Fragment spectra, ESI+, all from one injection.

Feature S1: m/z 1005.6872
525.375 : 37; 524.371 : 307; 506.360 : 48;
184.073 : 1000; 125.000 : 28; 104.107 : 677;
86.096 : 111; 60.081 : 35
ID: Fragments with one fitting formula: 104.107 C5H14NO+, 86.096 C5H12N+. Retention 6.9 min.

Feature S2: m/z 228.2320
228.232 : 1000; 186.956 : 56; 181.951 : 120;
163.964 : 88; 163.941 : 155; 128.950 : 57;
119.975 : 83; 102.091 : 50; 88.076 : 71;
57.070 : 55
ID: Composition C14H30NO+; not identified further. Retention 6.9 min.

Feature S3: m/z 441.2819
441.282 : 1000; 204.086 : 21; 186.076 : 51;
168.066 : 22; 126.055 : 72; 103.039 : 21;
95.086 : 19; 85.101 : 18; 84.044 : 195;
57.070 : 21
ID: Composition C22H42NaO7+; not identified further. This ion alone may not settle the call. Retention 6.9 min.
